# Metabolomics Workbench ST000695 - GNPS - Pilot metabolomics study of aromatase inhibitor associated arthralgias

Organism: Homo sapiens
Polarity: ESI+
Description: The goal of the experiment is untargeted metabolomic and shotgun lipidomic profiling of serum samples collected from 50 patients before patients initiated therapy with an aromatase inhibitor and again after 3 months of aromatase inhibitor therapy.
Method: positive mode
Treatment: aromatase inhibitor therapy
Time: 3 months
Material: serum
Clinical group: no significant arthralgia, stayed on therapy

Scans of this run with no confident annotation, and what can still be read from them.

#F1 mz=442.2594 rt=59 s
m/z 119.0853 intensiteit 34.9 "C9H11+"
m/z 129.0548 intensiteit 1.6 "C6H9O3+"
m/z 133.0645 intensiteit 3.9 "C9H9O+"
m/z 135.0812 intensiteit 5.6 "C9H11O+"
m/z 171.1226 intensiteit 2.2
m/z 187.1097 intensiteit 1.6
m/z 199.1130 intensiteit 2.3 "C14H15O+"
m/z 207.1068 intensiteit 2.3
m/z 247.1283 intensiteit 3.9
m/z 263.1287 intensiteit 9.6 "C15H19O4+ loss of C11H17NO"
m/z 397.2013 intensiteit 27.7 "C24H29O5+ loss of C2H7N"
m/z 425.3132 intensiteit 4.0
m/z 442.2583 intensiteit 100.0 "C26H36NO5+ precursor"
Interpretation: Ion formula probably C26H36NO5+.

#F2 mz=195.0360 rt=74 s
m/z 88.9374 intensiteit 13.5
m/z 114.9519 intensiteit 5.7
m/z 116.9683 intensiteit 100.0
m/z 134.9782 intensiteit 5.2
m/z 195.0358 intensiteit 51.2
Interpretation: Reads as inorganic or metal-containing ion.

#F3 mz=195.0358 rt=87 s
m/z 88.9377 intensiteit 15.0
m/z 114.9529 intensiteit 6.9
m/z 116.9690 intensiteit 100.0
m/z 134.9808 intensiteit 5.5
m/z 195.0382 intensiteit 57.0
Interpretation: Reads as inorganic or metal-containing ion.

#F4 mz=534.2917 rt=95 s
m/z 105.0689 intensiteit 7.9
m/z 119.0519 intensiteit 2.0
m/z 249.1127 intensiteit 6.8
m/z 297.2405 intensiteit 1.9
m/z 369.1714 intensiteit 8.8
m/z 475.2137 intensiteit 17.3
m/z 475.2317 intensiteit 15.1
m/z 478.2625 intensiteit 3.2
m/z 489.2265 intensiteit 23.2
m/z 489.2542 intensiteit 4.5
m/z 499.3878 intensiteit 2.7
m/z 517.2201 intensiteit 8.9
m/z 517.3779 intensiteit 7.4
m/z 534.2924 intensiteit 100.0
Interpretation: Ion formula probably C24H50KNO7P+. This scan alone may not settle the call.

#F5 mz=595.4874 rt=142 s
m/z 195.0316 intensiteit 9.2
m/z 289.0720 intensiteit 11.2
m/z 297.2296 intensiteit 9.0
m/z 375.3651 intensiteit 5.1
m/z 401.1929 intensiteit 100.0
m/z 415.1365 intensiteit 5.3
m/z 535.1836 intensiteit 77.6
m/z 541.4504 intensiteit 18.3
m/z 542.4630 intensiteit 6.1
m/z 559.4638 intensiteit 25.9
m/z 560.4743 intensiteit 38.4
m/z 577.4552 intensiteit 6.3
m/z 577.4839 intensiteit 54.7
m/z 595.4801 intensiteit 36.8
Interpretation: Ion formula probably C36H67O6+. This scan alone may not settle the call.

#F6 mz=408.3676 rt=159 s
m/z 89.0605 intensiteit 19.4
m/z 133.0863 intensiteit 17.5
m/z 151.0976 intensiteit 5.3 "C6H15O4+"
m/z 177.1105 intensiteit 9.3
m/z 195.1233 intensiteit 100.0 "C8H19O5+"
m/z 250.1763 intensiteit 4.6
m/z 391.3413 intensiteit 65.1 "C22H47O5+ loss of NH3"
m/z 408.3673 intensiteit 47.3 "C22H50NO5+ precursor"
Interpretation: Tentatively 2-[2-[2-(2-tetradecoxyethoxy)ethoxy]ethoxy]ethanol, CCCCCCCCCCCCCCOCCOCCOCCOCCO or a related isomer (C22H46O5, [M+NH4]+).
Chance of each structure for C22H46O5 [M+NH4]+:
2-[2-[2-(2-tetradecoxyethoxy)ethoxy]ethoxy]ethanol, CCCCCCCCCCCCCCOCCOCCOCCOCCO, p=51%
none of these, p=49%

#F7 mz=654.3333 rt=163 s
m/z 337.0247 intensiteit 4.1
m/z 393.0870 intensiteit 5.1 "C15H23O8P2+"
m/z 525.1804 intensiteit 14.2 "C25H35O8P2+ loss of C8H19N"
m/z 581.2416 intensiteit 37.9 "C29H43O8P2+ loss of C4H11N"
m/z 637.3035 intensiteit 100.0 "C33H51O8P2+ loss of NH3"
m/z 654.3303 intensiteit 12.5 "C33H54NO8P2+ precursor"
Interpretation: [M+NH4]+ of C33H50O8P2; best candidate, uncertain: CC(C)(C)c1ccc(OP2(=O)OCC3(CO2)COP(=O)(Oc2ccc(C(C)(C)C)cc2C(C)(C)C)OC3)c(C(C)(C)C)c1.
Chance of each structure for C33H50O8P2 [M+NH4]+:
CC(C)(C)c1ccc(OP2(=O)OCC3(CO2)COP(=O)(Oc2ccc(C(C)(C)C)cc2C(C)(C)C)OC3)c(C(C)(C)C)c1, p=63%
none of these, p=37%

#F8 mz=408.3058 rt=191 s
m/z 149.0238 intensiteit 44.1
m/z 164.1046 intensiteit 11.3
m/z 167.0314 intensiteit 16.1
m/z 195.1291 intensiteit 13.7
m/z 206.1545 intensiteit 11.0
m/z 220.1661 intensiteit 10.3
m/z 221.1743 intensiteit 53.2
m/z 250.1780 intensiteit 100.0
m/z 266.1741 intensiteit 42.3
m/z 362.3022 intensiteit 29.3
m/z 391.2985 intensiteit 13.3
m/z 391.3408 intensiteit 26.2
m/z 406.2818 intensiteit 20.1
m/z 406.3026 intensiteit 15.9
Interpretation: Neutral losses: CH2O2 to 362.3022. No formula scored well. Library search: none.
